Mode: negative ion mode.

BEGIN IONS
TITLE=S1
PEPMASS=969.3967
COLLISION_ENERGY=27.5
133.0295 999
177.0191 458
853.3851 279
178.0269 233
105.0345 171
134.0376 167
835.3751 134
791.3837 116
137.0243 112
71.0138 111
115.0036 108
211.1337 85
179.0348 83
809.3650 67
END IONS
Small ions: 115.0036 C4H3O4-, 105.0345 C7H5O-, 71.0138 C3H3O2-. No formula scored well. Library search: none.

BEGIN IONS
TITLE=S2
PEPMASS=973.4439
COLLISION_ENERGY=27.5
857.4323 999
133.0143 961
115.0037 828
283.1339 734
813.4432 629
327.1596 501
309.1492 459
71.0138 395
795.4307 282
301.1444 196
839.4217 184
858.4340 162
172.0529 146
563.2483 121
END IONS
Small ions: 115.0037 C4H3O4-, 71.0138 C3H3O2-. No formula scored well. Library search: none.

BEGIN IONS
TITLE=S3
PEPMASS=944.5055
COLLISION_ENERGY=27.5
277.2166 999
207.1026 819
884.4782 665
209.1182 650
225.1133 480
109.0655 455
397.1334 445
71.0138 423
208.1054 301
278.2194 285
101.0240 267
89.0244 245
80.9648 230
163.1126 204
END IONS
Small ions: 89.0244 C3H5O3-, 71.0138 C3H3O2-. Often a marker: 89.0244 (lactate); isomers are possible. No formula scored well. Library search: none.

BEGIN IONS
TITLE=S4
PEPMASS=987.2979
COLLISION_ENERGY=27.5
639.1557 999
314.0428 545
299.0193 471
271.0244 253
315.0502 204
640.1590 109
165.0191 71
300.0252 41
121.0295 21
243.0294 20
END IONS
Likely formula C43H56O26 ([M-H]-, ion C43H55O26-).

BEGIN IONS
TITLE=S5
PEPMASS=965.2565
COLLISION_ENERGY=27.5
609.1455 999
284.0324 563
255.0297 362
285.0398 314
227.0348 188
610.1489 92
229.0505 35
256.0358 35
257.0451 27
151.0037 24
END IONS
Best ion formula, uncertain: C43H49O25-.

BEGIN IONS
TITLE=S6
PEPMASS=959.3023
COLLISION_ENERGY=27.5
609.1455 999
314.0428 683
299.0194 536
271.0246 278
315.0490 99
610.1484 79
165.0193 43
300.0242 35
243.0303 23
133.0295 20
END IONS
Likely formula C40H52O23 ([M+CH3COO]-, ion C42H55O25-).

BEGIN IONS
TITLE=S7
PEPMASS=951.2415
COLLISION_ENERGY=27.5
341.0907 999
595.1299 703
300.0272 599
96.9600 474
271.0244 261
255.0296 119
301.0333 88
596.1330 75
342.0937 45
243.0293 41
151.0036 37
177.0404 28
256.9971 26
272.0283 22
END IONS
Likely formula C42H48O25 ([M-H]-, ion C42H47O25-).

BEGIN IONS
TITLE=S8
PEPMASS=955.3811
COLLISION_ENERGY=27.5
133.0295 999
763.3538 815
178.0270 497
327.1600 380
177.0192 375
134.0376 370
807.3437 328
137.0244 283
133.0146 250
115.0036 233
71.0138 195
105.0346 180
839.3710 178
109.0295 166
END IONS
Small ions: 137.0244 C7H5O3-, 115.0036 C4H3O4-, 109.0295 C6H5O2-, 71.0138 C3H3O2-. Often a marker: 137.0244 (hydroxybenzoate); isomers are possible. No formula scored well. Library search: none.

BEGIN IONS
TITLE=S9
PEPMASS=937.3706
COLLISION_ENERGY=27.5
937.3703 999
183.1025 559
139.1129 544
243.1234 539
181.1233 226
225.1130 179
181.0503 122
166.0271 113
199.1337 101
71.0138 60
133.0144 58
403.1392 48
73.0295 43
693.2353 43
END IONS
Small ions: 139.1129 C9H15O-, 73.0295 C3H5O2-, 71.0138 C3H3O2-. No formula scored well. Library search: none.

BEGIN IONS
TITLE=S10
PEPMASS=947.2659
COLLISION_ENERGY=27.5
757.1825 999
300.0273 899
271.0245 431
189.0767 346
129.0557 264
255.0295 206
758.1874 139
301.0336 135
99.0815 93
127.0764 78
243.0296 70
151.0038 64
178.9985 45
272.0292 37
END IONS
Best ion formula, uncertain: C40H51O26-.

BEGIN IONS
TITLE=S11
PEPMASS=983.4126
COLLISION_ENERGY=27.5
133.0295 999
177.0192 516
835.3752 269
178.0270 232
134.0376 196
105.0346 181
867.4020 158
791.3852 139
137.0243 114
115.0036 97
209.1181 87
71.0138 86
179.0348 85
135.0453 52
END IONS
Small ions: 137.0243 C7H5O3-, 115.0036 C4H3O4-, 71.0138 C3H3O2-. No formula scored well. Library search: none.

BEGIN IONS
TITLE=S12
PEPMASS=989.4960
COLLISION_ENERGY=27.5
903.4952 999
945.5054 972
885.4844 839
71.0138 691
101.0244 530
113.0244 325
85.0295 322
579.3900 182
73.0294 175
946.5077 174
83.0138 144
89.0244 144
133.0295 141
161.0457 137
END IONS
Likely formula C48H78O21 ([M-H]-, ion C48H77O21-).

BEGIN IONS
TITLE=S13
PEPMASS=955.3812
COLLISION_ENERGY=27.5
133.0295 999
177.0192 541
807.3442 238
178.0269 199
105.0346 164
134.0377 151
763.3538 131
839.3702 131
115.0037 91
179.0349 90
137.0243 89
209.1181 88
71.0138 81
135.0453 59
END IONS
Small ions: 137.0243 C7H5O3-, 115.0037 C4H3O4-, 71.0138 C3H3O2-. No formula scored well. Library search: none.

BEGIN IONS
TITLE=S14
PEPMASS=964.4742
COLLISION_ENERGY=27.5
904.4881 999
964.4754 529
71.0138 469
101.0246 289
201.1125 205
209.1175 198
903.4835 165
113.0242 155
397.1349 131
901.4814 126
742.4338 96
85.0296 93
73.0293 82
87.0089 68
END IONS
Small ions: 101.0246 C4H5O3-, 87.0089 C3H3O3-, 85.0296 C4H5O2-, 73.0293 C3H5O2-, 71.0138 C3H3O2-. No formula scored well. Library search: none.

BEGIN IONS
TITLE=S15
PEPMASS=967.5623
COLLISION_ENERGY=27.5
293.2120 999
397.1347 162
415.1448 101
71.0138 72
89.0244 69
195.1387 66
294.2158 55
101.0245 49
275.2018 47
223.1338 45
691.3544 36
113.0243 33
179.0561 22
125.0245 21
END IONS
Small ions: 89.0244 C3H5O3-, 71.0138 C3H3O2-. No formula scored well. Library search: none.

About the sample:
Species named by the depositors: Solanum nigrum
Acquired on: Q Exactive
Data set: Reference metabolome of Solanum nigrum, several tissues, redundant spectra removed
